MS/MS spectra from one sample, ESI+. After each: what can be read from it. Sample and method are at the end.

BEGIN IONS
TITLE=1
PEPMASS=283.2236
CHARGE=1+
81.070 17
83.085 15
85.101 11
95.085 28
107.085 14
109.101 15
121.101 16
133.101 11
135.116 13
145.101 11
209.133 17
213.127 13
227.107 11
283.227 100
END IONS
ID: Small ions: 85.101 C6H13+, 83.085 C6H11+, 81.070 C6H9+. Elutes at 10.7 min.

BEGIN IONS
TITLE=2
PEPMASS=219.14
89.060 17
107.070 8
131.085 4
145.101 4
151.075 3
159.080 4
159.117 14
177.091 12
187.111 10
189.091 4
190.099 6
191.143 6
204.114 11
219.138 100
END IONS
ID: Small ions: 89.060 C4H9O2+. Possible markers: 89.060 (polyethylene glycol unit). Elutes at 9.5 min.

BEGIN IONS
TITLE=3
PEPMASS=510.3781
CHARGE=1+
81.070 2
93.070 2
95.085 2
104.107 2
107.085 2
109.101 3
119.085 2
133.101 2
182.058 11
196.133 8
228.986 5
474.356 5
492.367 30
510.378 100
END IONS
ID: Small ions: 119.085 C9H11+, 109.101 C8H13+, 107.085 C8H11+, 104.107 C5H14NO+, 95.085 C7H11+, 93.070 C7H9+, 81.070 C6H9+. Elutes at 9.9 min.

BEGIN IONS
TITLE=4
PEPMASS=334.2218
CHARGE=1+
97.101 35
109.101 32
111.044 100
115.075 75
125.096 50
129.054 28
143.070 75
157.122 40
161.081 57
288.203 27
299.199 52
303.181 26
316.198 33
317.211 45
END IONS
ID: Small ions: 161.081 C7H13O4+, 157.122 C9H17O2+, 143.070 C7H11O3+, 129.054 C6H9O3+, 125.096 C8H13O+, 115.075 C6H11O2+, 111.044 C6H7O2+, 109.101 C8H13+, 97.101 C7H13+. Elutes at 9.9 min.

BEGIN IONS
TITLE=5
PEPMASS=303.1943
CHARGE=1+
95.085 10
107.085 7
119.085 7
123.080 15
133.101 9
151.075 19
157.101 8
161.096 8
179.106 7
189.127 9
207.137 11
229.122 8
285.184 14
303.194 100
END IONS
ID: Small ions: 157.101 C12H13+, 151.075 C9H11O2+, 123.080 C8H11O+, 119.085 C9H11+, 107.085 C8H11+, 95.085 C7H11+. Elutes at 9.9 min.

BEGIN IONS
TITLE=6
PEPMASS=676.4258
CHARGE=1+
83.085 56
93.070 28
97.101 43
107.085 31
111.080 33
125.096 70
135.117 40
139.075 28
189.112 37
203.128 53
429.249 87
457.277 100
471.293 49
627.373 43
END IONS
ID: Small ions: 139.075 C8H11O2+, 135.117 C10H15+, 125.096 C8H13O+, 111.080 C7H11O+, 107.085 C8H11+, 97.101 C7H13+, 93.070 C7H9+, 83.085 C6H11+. Elutes at 11.0 min.

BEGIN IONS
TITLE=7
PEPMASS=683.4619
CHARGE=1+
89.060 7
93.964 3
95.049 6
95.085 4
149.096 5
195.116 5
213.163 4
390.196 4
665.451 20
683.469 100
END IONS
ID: Small ions: 149.096 C10H13O+, 95.049 C6H7O+, 89.060 C4H9O2+. Possible markers: 89.060 (polyethylene glycol unit). Elutes at 9.2 min.

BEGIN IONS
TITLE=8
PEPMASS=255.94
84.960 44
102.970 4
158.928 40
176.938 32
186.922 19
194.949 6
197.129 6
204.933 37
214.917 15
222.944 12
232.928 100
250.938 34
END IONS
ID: Reads as inorganic or metal-containing ion. Estimated probability 0.80. Elutes at 13.2 min.

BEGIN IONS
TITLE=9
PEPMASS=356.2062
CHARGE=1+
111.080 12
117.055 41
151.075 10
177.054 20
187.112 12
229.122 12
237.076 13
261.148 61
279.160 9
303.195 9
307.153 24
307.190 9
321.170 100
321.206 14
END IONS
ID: Small ions: 151.075 C9H11O2+, 117.055 C5H9O3+, 111.080 C7H11O+. Elutes at 8.8 min.

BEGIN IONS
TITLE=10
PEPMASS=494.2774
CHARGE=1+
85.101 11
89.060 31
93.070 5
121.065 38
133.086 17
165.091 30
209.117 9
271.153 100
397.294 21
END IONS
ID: Small ions: 165.091 C10H13O2+, 121.065 C8H9O+, 89.060 C4H9O2+, 85.101 C6H13+. Possible markers: 89.060 (polyethylene glycol unit). Elutes at 10.5 min.

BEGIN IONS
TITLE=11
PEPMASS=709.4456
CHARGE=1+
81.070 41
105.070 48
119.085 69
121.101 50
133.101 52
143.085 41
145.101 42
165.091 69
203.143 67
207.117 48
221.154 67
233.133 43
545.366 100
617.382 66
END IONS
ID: Small ions: 165.091 C10H13O2+, 143.085 C11H11+, 121.101 C9H13+, 119.085 C9H11+, 105.070 C8H9+, 81.070 C6H9+. Elutes at 10.4 min.

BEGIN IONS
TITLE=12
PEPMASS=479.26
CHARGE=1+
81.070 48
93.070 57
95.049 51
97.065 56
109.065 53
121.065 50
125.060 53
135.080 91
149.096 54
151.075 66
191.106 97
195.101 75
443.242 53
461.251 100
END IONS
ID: Small ions: 151.075 C9H11O2+, 149.096 C10H13O+, 135.080 C9H11O+, 125.060 C7H9O2+, 121.065 C8H9O+, 109.065 C7H9O+, 97.065 C6H9O+, 95.049 C6H7O+, 93.070 C7H9+, 81.070 C6H9+. Elutes at 9.0 min.

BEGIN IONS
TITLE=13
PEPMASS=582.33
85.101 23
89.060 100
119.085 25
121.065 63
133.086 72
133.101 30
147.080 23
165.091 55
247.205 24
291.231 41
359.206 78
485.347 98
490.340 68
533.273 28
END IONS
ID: Small ions: 165.091 C10H13O2+, 121.065 C8H9O+, 119.085 C9H11+, 89.060 C4H9O2+, 85.101 C6H13+. Possible markers: 89.060 (polyethylene glycol unit). Elutes at 10.6 min.

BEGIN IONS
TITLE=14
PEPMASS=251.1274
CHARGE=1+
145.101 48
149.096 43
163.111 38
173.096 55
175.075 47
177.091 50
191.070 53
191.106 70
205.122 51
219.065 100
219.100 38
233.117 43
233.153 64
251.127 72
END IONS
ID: Small ions: 163.111 C11H15O+, 149.096 C10H13O+. Elutes at 7.7 min.

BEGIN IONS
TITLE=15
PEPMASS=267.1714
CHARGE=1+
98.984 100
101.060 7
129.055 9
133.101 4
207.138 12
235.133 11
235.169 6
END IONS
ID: Small ions: 129.055 C6H9O3+, 101.060 C5H9O2+. Elutes at 10.2 min.

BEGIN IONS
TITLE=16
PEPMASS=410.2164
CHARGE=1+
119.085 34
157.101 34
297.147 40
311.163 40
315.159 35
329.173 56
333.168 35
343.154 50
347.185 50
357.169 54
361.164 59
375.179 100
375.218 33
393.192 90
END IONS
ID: Small ions: 157.101 C12H13+, 119.085 C9H11+. Elutes at 7.5 min.

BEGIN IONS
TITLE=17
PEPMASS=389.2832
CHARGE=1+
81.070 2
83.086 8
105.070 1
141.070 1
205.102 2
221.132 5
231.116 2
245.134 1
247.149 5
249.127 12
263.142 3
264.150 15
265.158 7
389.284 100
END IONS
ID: Small ions: 141.070 C11H9+, 105.070 C8H9+, 83.086 C6H11+, 81.070 C6H9+. Elutes at 12.5 min.

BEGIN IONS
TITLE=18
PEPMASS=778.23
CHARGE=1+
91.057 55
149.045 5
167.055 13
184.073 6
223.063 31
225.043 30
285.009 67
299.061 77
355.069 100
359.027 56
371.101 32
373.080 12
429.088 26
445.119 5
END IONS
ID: Reads as siloxane background ion. Estimated probability 0.95. Elutes at 12.0 min.

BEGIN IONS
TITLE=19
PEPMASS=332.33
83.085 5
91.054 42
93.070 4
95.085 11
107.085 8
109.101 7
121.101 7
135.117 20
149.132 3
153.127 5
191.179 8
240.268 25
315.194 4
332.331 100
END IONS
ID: Small ions: 149.132 C11H17+, 135.117 C10H15+, 121.101 C9H13+, 109.101 C8H13+, 107.085 C8H11+, 95.085 C7H11+, 93.070 C7H9+, 91.054 C7H7+, 83.085 C6H11+. Possible markers: 91.054 (benzyl or tropylium). Elutes at 9.6 min.

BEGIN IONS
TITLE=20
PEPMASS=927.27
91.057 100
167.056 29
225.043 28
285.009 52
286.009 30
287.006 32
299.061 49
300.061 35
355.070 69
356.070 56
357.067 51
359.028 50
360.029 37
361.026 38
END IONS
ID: Unknown. Elutes at 11.4 min.

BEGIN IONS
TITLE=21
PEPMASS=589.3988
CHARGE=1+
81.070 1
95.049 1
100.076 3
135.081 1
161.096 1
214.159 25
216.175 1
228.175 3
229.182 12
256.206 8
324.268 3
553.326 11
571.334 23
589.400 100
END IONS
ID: Small ions: 100.076 C5H10NO+, 95.049 C6H7O+, 81.070 C6H9+. Elutes at 9.3 min.

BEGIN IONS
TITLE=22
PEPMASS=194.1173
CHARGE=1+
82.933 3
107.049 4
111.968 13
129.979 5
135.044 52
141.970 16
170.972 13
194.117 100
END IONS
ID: Small ions: 107.049 C7H7O+. Elutes at 13.3 min.

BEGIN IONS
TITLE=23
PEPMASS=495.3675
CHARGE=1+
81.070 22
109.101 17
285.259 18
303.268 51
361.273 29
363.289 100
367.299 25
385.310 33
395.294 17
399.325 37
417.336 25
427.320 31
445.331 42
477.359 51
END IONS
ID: Small ions: 109.101 C8H13+, 81.070 C6H9+. Elutes at 11.8 min.

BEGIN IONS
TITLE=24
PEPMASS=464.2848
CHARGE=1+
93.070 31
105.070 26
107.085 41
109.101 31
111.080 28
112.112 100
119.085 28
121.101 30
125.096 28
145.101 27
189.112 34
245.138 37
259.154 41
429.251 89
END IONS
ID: Small ions: 125.096 C8H13O+, 121.101 C9H13+, 119.085 C9H11+, 112.112 C7H14N+, 111.080 C7H11O+, 109.101 C8H13+, 107.085 C8H11+, 105.070 C8H9+, 93.070 C7H9+. Elutes at 9.8 min.

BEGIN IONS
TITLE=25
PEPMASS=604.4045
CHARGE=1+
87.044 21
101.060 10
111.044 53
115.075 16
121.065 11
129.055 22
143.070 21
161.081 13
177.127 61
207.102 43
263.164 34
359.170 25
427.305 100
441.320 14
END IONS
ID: Small ions: 161.081 C7H13O4+, 143.070 C7H11O3+, 129.055 C6H9O3+, 121.065 C8H9O+, 115.075 C6H11O2+, 111.044 C6H7O2+, 101.060 C5H9O2+, 87.044 C4H7O2+. Elutes at 11.5 min.

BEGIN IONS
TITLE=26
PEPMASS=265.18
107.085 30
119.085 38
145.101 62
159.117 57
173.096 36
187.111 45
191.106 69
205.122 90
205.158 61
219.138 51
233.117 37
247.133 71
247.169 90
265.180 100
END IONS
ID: Small ions: 159.117 C12H15+, 119.085 C9H11+, 107.085 C8H11+. Elutes at 7.6 min.

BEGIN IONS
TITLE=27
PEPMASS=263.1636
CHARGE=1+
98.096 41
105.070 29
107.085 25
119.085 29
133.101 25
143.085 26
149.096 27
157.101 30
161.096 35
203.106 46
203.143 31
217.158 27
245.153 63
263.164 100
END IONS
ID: Small ions: 157.101 C12H13+, 149.096 C10H13O+, 143.085 C11H11+, 119.085 C9H11+, 107.085 C8H11+, 105.070 C8H9+, 98.096 C6H12N+. Elutes at 8.6 min.

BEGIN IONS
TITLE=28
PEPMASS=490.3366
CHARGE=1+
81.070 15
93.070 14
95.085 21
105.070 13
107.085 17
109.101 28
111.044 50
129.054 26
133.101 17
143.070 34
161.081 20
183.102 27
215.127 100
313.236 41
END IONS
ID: Small ions: 161.081 C7H13O4+, 143.070 C7H11O3+, 129.054 C6H9O3+, 111.044 C6H7O2+, 109.101 C8H13+, 107.085 C8H11+, 105.070 C8H9+, 95.085 C7H11+, 93.070 C7H9+, 81.070 C6H9+. Elutes at 11.0 min.
